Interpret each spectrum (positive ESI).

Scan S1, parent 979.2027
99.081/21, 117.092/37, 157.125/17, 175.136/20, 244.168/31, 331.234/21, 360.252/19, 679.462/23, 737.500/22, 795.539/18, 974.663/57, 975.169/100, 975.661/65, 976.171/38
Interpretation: Formula: undetermined. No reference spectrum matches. Retention time: 599 s.

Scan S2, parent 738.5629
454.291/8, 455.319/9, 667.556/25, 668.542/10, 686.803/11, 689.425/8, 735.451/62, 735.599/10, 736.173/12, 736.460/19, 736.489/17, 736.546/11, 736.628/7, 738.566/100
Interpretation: Tentative composition C44H77NNaO6+. Another ion of the same compound would help confirm this. Retention time: 612 s.

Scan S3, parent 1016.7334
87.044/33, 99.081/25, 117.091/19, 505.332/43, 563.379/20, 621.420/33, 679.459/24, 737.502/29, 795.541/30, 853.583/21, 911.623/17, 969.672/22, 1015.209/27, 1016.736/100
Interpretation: Small ions: 99.081 C6H11O+, 87.044 C4H7O2+. Formula: undetermined. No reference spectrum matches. Retention time: 621 s.

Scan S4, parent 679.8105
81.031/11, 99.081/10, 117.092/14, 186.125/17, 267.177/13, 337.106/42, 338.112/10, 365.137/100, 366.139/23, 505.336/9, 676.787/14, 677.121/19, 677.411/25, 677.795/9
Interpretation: Small ions: 99.081 C6H11O+. Formula: undetermined. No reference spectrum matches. Retention time: 614 s.

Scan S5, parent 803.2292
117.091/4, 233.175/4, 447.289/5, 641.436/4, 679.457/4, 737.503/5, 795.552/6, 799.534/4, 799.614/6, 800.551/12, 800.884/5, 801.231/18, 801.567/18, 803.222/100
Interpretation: Formula: undetermined. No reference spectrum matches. Retention time: 621 s.

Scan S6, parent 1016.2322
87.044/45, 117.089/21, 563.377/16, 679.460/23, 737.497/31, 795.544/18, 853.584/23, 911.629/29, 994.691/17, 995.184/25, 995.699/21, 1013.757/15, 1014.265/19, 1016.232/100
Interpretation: Small ions: 87.044 C4H7O2+. Formula: undetermined. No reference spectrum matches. Retention time: 616 s.

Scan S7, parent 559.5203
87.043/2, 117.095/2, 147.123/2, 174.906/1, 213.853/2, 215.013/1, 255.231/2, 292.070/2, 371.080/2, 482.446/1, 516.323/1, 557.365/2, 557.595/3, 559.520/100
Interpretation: Tentative composition C34H68N2NaO2+. Another ion of the same compound would help confirm this. Retention time: 625 s.

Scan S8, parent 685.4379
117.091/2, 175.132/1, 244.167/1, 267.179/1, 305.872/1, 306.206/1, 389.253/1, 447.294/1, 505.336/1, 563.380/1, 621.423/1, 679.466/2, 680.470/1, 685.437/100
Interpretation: Tentative composition C42H63NaO4P+. Another ion of the same compound would help confirm this. Retention time: 616 s.

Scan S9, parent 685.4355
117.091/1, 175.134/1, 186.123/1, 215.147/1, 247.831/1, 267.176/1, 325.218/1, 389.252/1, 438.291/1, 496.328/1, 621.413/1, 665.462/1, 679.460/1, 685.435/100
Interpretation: Tentative composition C42H63NaO4P+. Another ion of the same compound would help confirm this. Retention time: 617 s.

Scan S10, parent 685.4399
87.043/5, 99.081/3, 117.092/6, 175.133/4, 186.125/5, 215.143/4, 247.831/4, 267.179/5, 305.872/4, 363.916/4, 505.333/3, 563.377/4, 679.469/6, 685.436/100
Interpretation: Tentative composition C42H63NaO4P+. Another ion of the same compound would help confirm this. Retention time: 615 s.

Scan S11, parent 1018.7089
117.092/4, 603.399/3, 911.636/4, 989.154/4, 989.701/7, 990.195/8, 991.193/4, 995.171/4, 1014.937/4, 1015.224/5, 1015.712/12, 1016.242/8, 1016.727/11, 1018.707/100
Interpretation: Small ions: 117.092 C6H13O2+. Formula: undetermined. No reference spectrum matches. Retention time: 608 s.

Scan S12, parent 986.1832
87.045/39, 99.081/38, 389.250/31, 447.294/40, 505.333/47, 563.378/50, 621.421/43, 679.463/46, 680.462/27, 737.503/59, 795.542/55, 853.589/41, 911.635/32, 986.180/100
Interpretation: Small ions: 87.045 C4H7O2+. Formula: undetermined. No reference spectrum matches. Retention time: 602 s.

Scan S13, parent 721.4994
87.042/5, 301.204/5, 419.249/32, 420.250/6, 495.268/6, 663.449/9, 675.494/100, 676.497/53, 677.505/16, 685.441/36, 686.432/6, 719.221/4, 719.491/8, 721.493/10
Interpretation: Precursor loses CO2 to 677.505, CH2O2 to 675.494. Formula: undetermined. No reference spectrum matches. Retention time: 615 s.

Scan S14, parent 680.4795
327.076/20 C18H16O4P+, 365.136/14, 383.141/23 C22H24O4P+, 439.205/52 C26H32O4P+, 440.208/16, 447.295/14, 495.267/65 C30H40O4P+, 496.268/21, 551.328/46 C34H48O4P+, 552.333/19, 607.390/41 C38H56O4P+ loss of C4H11N, 608.393/21, 663.453/100 C42H64O4P+ loss of NH3, 664.459/48
Interpretation: [M+NH4]+ of C42H63O4P, probably Tris(2,4-di-tert-butylphenyl)phosphate, CC(C)(C)c1ccc(OP(=O)(Oc2ccc(C(C)(C)C)cc2C(C)(C)C)Oc2ccc(C(C)(C)C)cc2C(C)(C)C)c(C(C)(C)C)c1. Class: Organic phosphoric acids and derivatives. Confidence 0.74. Retention time: 617 s.
Ranked candidates for C42H63O4P [M+NH4]+: Tris(2,4-di-tert-butylphenyl)phosphate, CC(C)(C)c1ccc(OP(=O)(Oc2ccc(C(C)(C)C)cc2C(C)(C)C)Oc2ccc(C(C)(C)C)cc2C(C)(C)C)c(C(C)(C)C)c1: 74%; not listed: 26%

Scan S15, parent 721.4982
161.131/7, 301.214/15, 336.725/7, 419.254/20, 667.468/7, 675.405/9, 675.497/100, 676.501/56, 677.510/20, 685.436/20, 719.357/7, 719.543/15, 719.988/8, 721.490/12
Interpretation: Precursor loses CO2 to 677.510. Formula candidates: C40H69N2O9+ 0.16. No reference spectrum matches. Retention time: 613 s.

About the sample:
Organism or sample type: Homo sapiens
Mass spectrometer: maXis
Material: feces
Project: Danone fermentation study
MassIVE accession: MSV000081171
